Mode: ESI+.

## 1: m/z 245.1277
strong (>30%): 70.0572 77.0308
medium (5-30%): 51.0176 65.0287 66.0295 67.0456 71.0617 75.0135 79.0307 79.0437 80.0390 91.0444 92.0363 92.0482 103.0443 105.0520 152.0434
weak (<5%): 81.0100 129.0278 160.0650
Tentative composition C14H17N2O2+. A better scan would help confirm this. Some main peaks are unassigned, so the spectrum may be mixed. Retention time: 73 s.

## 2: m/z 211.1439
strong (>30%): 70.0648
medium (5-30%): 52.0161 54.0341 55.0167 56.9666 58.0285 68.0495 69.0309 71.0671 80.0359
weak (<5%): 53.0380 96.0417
C11H19N2O2+; most likely C11H18N2O2 as [M+H]+. No structure assigned. Retention time: 73 s.
Assigned peaks: 53.0380 C4H5+; 54.0341 C3H4N+; 55.0167 C3H3O+; 58.0285 C2H4NO+; 68.0495 C4H6N+; 70.0648 C4H8N+
Candidates for C11H18N2O2 [M+H]+, with the chance of each: Cyclo(proline-leucine), CC(C)CC1NC(=O)C2CCCN2C1=O (0.34); other (0.66)

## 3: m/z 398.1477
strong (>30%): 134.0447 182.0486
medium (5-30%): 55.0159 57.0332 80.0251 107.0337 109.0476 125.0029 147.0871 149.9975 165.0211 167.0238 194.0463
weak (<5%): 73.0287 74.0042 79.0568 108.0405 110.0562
C16H24N5O5S+; most likely C16H23N5O5S as [M+H]+. No structure assigned. Class: Purine nucleosides. Retention time: 74 s.
Assigned peaks: 57.0332 C3H5O+; 73.0287 C3H5O2+; 74.0042 C2H4NS+; 80.0251 C3H2N3+; 147.0871 C4H11N4O2+
Candidates for C16H23N5O5S [M+H]+, with the chance of each: 2-Methylthioribosyl-trans-zeatin, CSc1nc(NCC=C(C)CO)c2ncn(C3OC(CO)C(O)C3O)c2n1 (0.14); C=C(C)CC(O)Nc1nc(SC)nc2c1ncn2C1OC(CO)C(O)C1O (0.04); other (0.82)

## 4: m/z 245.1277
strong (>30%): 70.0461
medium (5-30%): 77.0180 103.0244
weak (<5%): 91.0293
Tentative composition C14H17N2O2+. A better scan would help confirm this. Some main peaks are unassigned, so the spectrum may be mixed. Retention time: 75 s.

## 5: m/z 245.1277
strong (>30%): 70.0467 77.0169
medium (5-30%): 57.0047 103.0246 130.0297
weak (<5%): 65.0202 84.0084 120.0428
Tentative composition C14H17N2O2+. A better scan would help confirm this. Some main peaks are unassigned, so the spectrum may be mixed. Retention time: 77 s.

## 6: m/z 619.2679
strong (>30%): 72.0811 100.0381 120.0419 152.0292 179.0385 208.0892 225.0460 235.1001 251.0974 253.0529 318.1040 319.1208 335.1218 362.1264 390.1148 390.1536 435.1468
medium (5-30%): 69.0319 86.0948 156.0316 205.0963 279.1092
By mass alone: 86.0948 C5H12N+, 72.0811 C4H10N+. Often a marker: 86.0948 (leucine or isoleucine immonium); isomers are possible. Retention time: 78 s.

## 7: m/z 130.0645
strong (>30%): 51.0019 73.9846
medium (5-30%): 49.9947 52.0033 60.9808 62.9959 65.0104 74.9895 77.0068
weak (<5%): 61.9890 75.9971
Tentative composition C9H8N+. Some main peaks are unassigned, so the spectrum may be mixed. Retention time: 78 s.

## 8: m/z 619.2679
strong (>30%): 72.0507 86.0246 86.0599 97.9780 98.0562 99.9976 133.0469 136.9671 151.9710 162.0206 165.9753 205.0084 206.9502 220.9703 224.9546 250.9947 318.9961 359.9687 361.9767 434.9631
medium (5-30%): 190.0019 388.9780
By mass alone: 86.0599 C4H8NO+, 86.0246 C3H4NO2+. Retention time: 79 s.

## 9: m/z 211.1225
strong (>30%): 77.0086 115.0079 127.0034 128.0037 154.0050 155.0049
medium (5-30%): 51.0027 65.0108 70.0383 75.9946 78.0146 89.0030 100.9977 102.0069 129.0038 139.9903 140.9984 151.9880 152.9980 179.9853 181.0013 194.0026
Composition C14H15N2+; not identified further. A better scan would help confirm this. Some main peaks are unassigned, so the spectrum may be mixed. Retention time: 79 s.

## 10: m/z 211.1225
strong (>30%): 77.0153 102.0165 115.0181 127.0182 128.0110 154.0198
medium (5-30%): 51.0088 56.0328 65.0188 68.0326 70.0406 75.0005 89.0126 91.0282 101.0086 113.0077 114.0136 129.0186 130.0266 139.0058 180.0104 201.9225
Composition C14H15N2+; not identified further. A better scan would help confirm this. Some main peaks are unassigned, so the spectrum may be mixed. Retention time: 80 s.

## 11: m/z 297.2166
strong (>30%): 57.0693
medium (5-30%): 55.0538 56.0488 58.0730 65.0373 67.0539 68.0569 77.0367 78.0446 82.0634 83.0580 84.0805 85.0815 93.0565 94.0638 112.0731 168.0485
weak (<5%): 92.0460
Formula candidates: C16H29N2O3+, score 0.49. By mass alone: 84.0805 C5H10N+, 57.0693 C4H9+, 56.0488 C3H6N+, 55.0538 C4H7+. Often a marker: 84.0805 (lysine or pipecolate immonium); isomers are possible. Retention time: 81 s.

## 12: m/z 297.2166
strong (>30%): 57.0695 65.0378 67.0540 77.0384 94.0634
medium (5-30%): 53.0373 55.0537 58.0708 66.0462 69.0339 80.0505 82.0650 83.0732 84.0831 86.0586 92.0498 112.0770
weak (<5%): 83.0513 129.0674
Formula candidates: C16H29N2O3+, score 0.54. If right, neutral C16H28N2O3, [M+H]+. Assuming C16H29N2O3+: peaks explained: 94.0634 C6H8N+, 92.0498 C6H6N+, 86.0586 C4H8NO+, 82.0650 C5H8N+, 80.0505 C5H6N+, 77.0384 C6H5+, 69.0339 C4H5O+, 67.0540 C5H7+, 65.0378 C5H5+, 57.0695 C4H9+, 55.0537 C4H7+, 53.0373 C4H5+. Retention time: 82 s.

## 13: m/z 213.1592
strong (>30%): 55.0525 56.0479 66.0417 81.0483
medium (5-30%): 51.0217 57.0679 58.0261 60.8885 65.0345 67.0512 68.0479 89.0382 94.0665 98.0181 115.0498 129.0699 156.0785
Tentative composition C11H21N2O2+. A better scan would help confirm this. Retention time: 82 s.

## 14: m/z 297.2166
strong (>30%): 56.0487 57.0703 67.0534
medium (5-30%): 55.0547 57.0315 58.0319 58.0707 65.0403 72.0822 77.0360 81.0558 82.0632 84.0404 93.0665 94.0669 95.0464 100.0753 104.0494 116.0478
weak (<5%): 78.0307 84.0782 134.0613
Formula candidates: C16H29N2O3+, score 0.49. By mass alone: 57.0703 C4H9+, 56.0487 C3H6N+, 55.0547 C4H7+. Retention time: 82 s.

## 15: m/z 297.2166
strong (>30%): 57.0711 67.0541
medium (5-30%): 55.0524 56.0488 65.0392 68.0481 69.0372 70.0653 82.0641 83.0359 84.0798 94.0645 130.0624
Formula candidates: C16H29N2O3+, score 0.83. If right, neutral C16H28N2O3, [M+H]+. Assuming C16H29N2O3+: peaks explained: 94.0645 C6H8N+, 84.0798 C5H10N+, 82.0641 C5H8N+, 70.0653 C4H8N+, 68.0481 C4H6N+, 67.0541 C5H7+, 65.0392 C5H5+, 57.0711 C4H9+, 56.0488 C3H6N+. Retention time: 82 s.

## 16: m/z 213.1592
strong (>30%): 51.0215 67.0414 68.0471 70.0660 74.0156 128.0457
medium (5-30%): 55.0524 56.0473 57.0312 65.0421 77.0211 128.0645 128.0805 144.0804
C11H21N2O2+; most likely C11H20N2O2 as [M+H]+. No structure assigned. Retention time: 83 s.
Assigned peaks: 51.0215 C4H3+; 55.0524 C4H7+; 70.0660 C4H8N+
Candidates for C11H20N2O2 [M+H]+, with the chance of each: C=CC=NCC(CO)(CO)CNCC=C (0.10); CC(C)(C)OC(=O)N1CC2CC1(CN)C2 (0.04); other (0.86)

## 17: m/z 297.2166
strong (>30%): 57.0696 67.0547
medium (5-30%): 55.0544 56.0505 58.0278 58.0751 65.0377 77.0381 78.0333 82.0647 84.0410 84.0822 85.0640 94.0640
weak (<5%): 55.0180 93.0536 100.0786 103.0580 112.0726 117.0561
Formula candidates: C16H29N2O3+, score 0.57. If right, neutral C16H28N2O3, [M+H]+. Assuming C16H29N2O3+: peaks explained: 94.0640 C6H8N+, 93.0536 C3H9O3+, 85.0640 C5H9O+, 82.0647 C5H8N+, 78.0333 C5H4N+, 77.0381 C6H5+, 67.0547 C5H7+, 65.0377 C5H5+, 58.0278 C2H4NO+, 57.0696 C4H9+, 56.0505 C3H6N+, 55.0544 C4H7+, 55.0180 C3H3O+. Retention time: 83 s.

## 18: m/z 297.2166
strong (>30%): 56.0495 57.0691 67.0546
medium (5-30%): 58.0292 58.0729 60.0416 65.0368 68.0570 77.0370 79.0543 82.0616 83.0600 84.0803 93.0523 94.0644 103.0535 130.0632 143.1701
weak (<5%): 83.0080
Tentative composition C16H29N2O3+. This ion alone may not settle the call. Retention time: 84 s.
Assigned peaks: 56.0495 C3H6N+; 57.0691 C4H9+; 58.0292 C2H4NO+; 65.0368 C5H5+; 67.0546 C5H7+; 77.0370 C6H5+; 79.0543 C6H7+; 83.0600 C4H7N2+; 84.0803 C5H10N+; 94.0644 C6H8N+; 103.0535 C8H7+; 130.0632 C9H8N+

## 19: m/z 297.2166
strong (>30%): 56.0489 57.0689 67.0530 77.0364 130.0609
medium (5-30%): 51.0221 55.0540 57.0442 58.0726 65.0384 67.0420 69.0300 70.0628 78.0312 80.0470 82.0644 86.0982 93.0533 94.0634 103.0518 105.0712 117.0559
Tentative composition C16H29N2O3+. This ion alone may not settle the call. Retention time: 84 s.
Assigned peaks: 51.0221 C4H3+; 55.0540 C4H7+; 56.0489 C3H6N+; 57.0442 C2H5N2+; 57.0689 C4H9+; 65.0384 C5H5+; 67.0530 C5H7+; 82.0644 C5H8N+; 93.0533 C3H9O3+; 94.0634 C6H8N+; 105.0712 C8H9+

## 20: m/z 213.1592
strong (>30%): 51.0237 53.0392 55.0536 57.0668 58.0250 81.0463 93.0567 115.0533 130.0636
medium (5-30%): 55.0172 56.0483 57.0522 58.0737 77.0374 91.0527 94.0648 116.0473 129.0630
Tentative composition C11H21N2O2+. A better scan would help confirm this. Retention time: 84 s.
Assigned peaks: 51.0237 C4H3+; 53.0392 C4H5+; 55.0172 C3H3O+; 55.0536 C4H7+; 56.0483 C3H6N+; 77.0374 C6H5+; 91.0527 C7H7+; 94.0648 C6H8N+; 115.0533 C9H7+

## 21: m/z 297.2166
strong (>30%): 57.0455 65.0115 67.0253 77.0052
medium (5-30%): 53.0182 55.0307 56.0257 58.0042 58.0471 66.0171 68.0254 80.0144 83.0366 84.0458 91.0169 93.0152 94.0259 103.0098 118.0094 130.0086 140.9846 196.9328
Tentative composition C16H29N2O3+. This ion alone may not settle the call. Retention time: 85 s.
Assigned peaks: 57.0455 C2H5N2+; 80.0144 C4H2NO+; 84.0458 C4H6NO+

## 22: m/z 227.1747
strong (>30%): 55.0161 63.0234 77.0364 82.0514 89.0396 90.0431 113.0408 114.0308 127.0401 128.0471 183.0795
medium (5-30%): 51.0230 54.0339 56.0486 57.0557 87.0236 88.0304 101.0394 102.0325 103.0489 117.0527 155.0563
Tentative composition C12H23N2O2+. A better scan would help confirm this. Retention time: 85 s.
Assigned peaks: 51.0230 C4H3+; 54.0339 C3H4N+; 55.0161 C3H3O+; 56.0486 C3H6N+; 63.0234 C5H3+; 89.0396 C7H5+; 101.0394 C8H5+; 102.0325 C7H4N+; 103.0489 C3H7N2O2+
Candidates for C12H22N2O2 [M+H]+, with the chance of each: 1-N,2-N-bis(prop-2-enoxy)cyclohexane-1,2-diamine, C=CCONC1CCCCC1NOCC=C (0.10); CC(=NOCC(O)CNC(C)(C)C)C1C=C1 (in silico) (0.08); other (0.82)

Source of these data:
Organism: Antarctic bacteria
Instrument: Agilent QTOF
Preparation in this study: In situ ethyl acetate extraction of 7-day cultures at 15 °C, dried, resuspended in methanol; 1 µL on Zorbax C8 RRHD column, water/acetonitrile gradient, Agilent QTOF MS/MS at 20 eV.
Medium: IMA
Data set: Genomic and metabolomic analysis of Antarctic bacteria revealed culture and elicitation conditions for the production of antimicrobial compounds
